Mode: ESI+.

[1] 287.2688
60.045 <10> <C2H6NO+>
70.065 <44> <C4H8N+>
72.081 <19> <C4H10N+>
84.081 <32> <C5H10N+>
86.097 <71> <C5H12N+>
110.071 <9>
116.071 <81> <C5H10NO2+>
120.081 <10>
127.087 <9> <C6H11N2O+>
129.102 <9> <C6H13N2O+>
130.086 <9>
142.086 <9> <C7H12NO2+>
143.118 <31> <C7H15N2O+>
147.113 <9> <C6H15N2O2+>
157.134 <9> <C8H17N2O+>
173.128 <10> <C8H17N2O2+>
181.134 <14>
199.144 <17>
240.113 <9>
241.155 <15>
269.259 <10> <C16H33N2O+>
287.269 <100> <C16H35N2O2+ (precursor)>
Assignment: Tentative composition C16H35N2O2+. Confidence 0.69. RT = 1.6 min

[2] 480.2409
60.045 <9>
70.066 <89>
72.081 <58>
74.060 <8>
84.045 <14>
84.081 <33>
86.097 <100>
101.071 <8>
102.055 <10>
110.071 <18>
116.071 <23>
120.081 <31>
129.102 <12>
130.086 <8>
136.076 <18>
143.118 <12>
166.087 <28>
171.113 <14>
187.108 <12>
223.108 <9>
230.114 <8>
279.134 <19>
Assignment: Small ions: 143.118 C7H15N2O+, 136.076 C8H10NO+, 129.102 C6H13N2O+, 116.071 C5H10NO2+, 102.055 C4H8NO2+, 101.071 C4H9N2O+, 86.097 C5H12N+, 84.081 C5H10N+, 84.045 C4H6NO+, 74.060 C3H8NO+, 72.081 C4H10N+, 70.066 C4H8N+, 60.045 C2H6NO+. Formula: undetermined. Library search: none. RT = 1.8 min

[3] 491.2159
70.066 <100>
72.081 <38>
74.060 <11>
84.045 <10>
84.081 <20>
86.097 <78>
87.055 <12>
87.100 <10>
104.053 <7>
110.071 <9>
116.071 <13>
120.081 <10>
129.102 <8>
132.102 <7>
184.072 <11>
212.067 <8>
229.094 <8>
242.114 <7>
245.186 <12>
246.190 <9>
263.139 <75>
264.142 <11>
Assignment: Small ions: 132.102 C6H14NO2+, 129.102 C6H13N2O+, 116.071 C5H10NO2+, 110.071 C5H8N3+, 87.055 C3H7N2O+, 86.097 C5H12N+, 84.081 C5H10N+, 84.045 C4H6NO+, 74.060 C3H8NO+, 72.081 C4H10N+, 70.066 C4H8N+. Formula: undetermined. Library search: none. RT = 2.0 min

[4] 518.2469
70.065 <48> <C4H8N+>
72.081 <63> <C4H10N+>
84.045 <25> <C4H6NO+>
84.081 <38> <C5H10N+>
86.097 <100> <C5H12N+>
102.055 <29> <C4H8NO2+>
110.071 <20> <C5H8N3+>
116.071 <20> <C5H10NO2+>
120.081 <11>
129.102 <18> <C6H13N2O+>
130.086 <11>
132.102 <14> <C6H14NO2+>
141.066 <13> <C6H9N2O2+>
143.118 <11> <C7H15N2O+>
159.077 <22> <C6H11N2O3+>
187.072 <30> <C7H11N2O4+>
187.108 <24> <C8H15N2O3+>
197.129 <11> <C10H17N2O2+>
201.124 <11> <C9H17N2O3+>
243.134 <16> <C11H19N2O4+>
302.098 <17> <C11H16N3O7+>
352.150 <11> <C16H22N3O6+>
Assignment: Tentative composition C21H36N5O10+. This scan alone may not settle the call. Confidence 0.71. RT = 1.6 min

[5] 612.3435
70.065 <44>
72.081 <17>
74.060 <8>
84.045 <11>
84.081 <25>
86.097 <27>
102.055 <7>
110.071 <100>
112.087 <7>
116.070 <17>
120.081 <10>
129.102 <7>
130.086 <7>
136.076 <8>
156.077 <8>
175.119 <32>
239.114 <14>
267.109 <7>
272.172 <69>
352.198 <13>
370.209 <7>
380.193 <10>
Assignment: Small ions: 116.070 C5H10NO2+, 102.055 C4H8NO2+, 86.097 C5H12N+, 84.081 C5H10N+, 84.045 C4H6NO+, 74.060 C3H8NO+, 72.081 C4H10N+, 70.065 C4H8N+. Formula: undetermined. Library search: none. RT = 1.6 min

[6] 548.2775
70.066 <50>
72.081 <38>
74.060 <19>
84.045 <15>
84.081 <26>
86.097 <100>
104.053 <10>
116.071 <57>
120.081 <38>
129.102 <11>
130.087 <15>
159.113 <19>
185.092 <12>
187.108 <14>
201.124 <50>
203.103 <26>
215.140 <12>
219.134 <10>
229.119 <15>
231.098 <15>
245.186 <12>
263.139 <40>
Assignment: Small ions: 129.102 C6H13N2O+, 116.071 C5H10NO2+, 86.097 C5H12N+, 84.081 C5H10N+, 84.045 C4H6NO+, 74.060 C3H8NO+, 72.081 C4H10N+, 70.066 C4H8N+. Formula: undetermined. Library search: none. RT = 2.0 min

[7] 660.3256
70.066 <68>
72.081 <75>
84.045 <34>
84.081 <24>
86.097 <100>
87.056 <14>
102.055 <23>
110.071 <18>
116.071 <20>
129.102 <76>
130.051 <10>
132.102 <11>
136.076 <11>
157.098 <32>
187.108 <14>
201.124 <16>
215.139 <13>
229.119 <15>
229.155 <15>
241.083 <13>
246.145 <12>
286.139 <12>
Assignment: Small ions: 157.098 C7H13N2O2+, 136.076 C8H10NO+, 132.102 C6H14NO2+, 130.051 C5H8NO3+, 129.102 C6H13N2O+, 116.071 C5H10NO2+, 110.071 C5H8N3+, 102.055 C4H8NO2+, 87.056 C3H7N2O+, 86.097 C5H12N+, 84.081 C5H10N+, 84.045 C4H6NO+, 72.081 C4H10N+, 70.066 C4H8N+. Formula: undetermined. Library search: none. RT = 2.0 min

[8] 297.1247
70.066 <18> <C4H8N+>
72.081 <10> <C4H10N+>
84.081 <23> <C5H10N+>
86.097 <19> <C5H12N+>
104.053 <4>
110.072 <5>
116.071 <5> <C5H10NO2+>
120.081 <100>
121.084 <9>
129.102 <4> <C6H13N2O+>
130.086 <5>
133.032 <3>
134.097 <4>
136.076 <5> <C8H10NO+>
150.059 <9> <C5H12NO2S+>
Assignment: [M+H]+ of C14H20N2O3S; probably H-Phe-Met-OH, CSCCC(NC(=O)C(N)Cc1ccccc1)C(=O)O or a near isomer. Likely class: Carboxylic acids and derivatives. Confidence 0.75. RT = 1.9 min.
Structure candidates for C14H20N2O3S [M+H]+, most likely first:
  H-Phe-Met-OH, CSCCC(NC(=O)C(N)Cc1ccccc1)C(=O)O 0.75
  something else 0.25

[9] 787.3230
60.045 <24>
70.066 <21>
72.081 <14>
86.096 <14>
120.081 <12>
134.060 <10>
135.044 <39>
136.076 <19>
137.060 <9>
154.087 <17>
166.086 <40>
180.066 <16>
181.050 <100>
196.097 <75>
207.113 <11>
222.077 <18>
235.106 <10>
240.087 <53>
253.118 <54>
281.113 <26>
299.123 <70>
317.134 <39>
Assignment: Small ions: 154.087 C8H12NO2+, 136.076 C8H10NO+, 86.096 C5H12N+, 72.081 C4H10N+, 70.066 C4H8N+, 60.045 C2H6NO+. Formula: undetermined. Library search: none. RT = 1.7 min

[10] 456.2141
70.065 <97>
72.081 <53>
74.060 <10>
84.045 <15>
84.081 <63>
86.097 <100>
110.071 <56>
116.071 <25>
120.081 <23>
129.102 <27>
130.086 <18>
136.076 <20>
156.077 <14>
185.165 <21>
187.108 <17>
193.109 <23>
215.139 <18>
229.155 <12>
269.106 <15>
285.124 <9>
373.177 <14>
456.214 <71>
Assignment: Small ions: 156.077 C6H10N3O2+, 136.076 C8H10NO+, 116.071 C5H10NO2+, 86.097 C5H12N+, 84.081 C5H10N+, 84.045 C4H6NO+, 74.060 C3H8NO+, 72.081 C4H10N+, 70.065 C4H8N+. Candidate ion formulas, none certain: C24H30N3O6+ (95% of fragment height). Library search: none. RT = 1.7 min

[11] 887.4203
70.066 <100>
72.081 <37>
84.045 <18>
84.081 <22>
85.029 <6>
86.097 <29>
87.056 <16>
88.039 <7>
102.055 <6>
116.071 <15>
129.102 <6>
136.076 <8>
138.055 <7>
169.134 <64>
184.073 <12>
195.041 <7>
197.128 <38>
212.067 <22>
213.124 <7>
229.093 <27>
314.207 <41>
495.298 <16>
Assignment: Small ions: 136.076 C8H10NO+, 129.102 C6H13N2O+, 116.071 C5H10NO2+, 102.055 C4H8NO2+, 88.039 C3H6NO2+, 87.056 C3H7N2O+, 86.097 C5H12N+, 85.029 C4H5O2+, 84.081 C5H10N+, 84.045 C4H6NO+, 72.081 C4H10N+, 70.066 C4H8N+. Formula: undetermined. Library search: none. RT = 2.0 min

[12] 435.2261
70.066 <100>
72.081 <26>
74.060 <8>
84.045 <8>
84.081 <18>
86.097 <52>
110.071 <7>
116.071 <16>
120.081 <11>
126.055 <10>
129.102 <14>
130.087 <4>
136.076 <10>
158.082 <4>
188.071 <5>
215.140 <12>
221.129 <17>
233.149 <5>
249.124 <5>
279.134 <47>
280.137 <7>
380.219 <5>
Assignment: Small ions: 136.076 C8H10NO+, 129.102 C6H13N2O+, 116.071 C5H10NO2+, 86.097 C5H12N+, 84.081 C5H10N+, 84.045 C4H6NO+, 74.060 C3H8NO+, 72.081 C4H10N+, 70.066 C4H8N+. Formula: undetermined. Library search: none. RT = 1.9 min

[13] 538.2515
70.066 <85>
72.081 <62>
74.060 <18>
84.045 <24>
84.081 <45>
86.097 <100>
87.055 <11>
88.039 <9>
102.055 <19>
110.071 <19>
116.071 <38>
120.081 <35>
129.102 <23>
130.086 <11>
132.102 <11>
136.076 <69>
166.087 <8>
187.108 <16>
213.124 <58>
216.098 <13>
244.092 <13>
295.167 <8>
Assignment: Small ions: 166.087 C9H12NO2+, 136.076 C8H10NO+, 132.102 C6H14NO2+, 129.102 C6H13N2O+, 116.071 C5H10NO2+, 102.055 C4H8NO2+, 88.039 C3H6NO2+, 87.055 C3H7N2O+, 86.097 C5H12N+, 84.081 C5H10N+, 84.045 C4H6NO+, 74.060 C3H8NO+, 72.081 C4H10N+, 70.066 C4H8N+. Formula: undetermined. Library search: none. RT = 2.1 min

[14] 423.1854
70.066 <30> <C4H8N+>
72.081 <32> <C4H10N+>
83.061 <24> <C4H7N2+>
84.045 <55> <C4H6NO+>
84.081 <30> <C5H10N+>
86.097 <40> <C5H12N+>
101.071 <12> <C4H9N2O+>
102.055 <17> <C4H8NO2+>
116.071 <12> <C5H10NO2+>
120.081 <97>
129.066 <15> <C5H9N2O2+>
129.102 <12> <C6H13N2O+>
136.076 <14> <C8H10NO+>
166.086 <100> <C9H12NO2+>
195.076 <19> <C9H11N2O3+>
212.103 <46> <C9H14N3O3+>
213.087 <12> <C9H13N2O4+>
230.114 <11> <C9H16N3O4+>
240.098 <23> <C10H14N3O4+>
241.081 <13> <C10H13N2O5+>
258.108 <13> <C10H16N3O5+>
405.177 <26> <C19H25N4O6+>
Assignment: C19H27N4O7+; most likely C19H26N4O7 as [M+H]+. No structure assigned. Confidence 1.00. RT = 1.5 min.
Structure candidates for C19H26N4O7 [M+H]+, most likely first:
  Gln-Glu-Phe, NC(=O)CCC(N)C(=O)NC(CCC(=O)O)C(=O)NC(Cc1ccccc1)C(=O)O 0.27
  Glu-Gln-Phe, NC(=O)CCC(NC(=O)C(N)CCC(=O)O)C(=O)NC(Cc1ccccc1)C(=O)O 0.10
  something else 0.63

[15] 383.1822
70.066 <10> <C4H8N+>
72.081 <8> <C4H10N+>
84.081 <100> <C5H10N+>
85.084 <5>
86.097 <21> <C5H12N+>
110.071 <12>
116.071 <5> <C5H10NO2+>
120.081 <4>
129.102 <6> <C6H13N2O+>
130.086 <33>
136.076 <5> <C8H10NO+>
147.113 <27> <C6H15N2O2+>
173.129 <20> <C8H17N2O2+>
182.082 <4>
191.071 <9> <C11H11O3+>
201.123 <4> <C9H17N2O3+>
209.081 <11> <C11H13O4+>
219.066 <4>
320.149 <12> <C17H22NO5+>
383.182 <28> <C18H27N2O7+ (precursor)>
Assignment: Tentative composition C18H27N2O7+. Confidence 0.50. RT = 1.9 min

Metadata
Sample origin: Mus musculus
MS platform: Q Exactive
Preparation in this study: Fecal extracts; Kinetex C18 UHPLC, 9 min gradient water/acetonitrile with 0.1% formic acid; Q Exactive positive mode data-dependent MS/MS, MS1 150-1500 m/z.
Run details: material: feces; strain: C57BL/6N; method: C18 UHPLC, Q Exactive, positive mode
Project: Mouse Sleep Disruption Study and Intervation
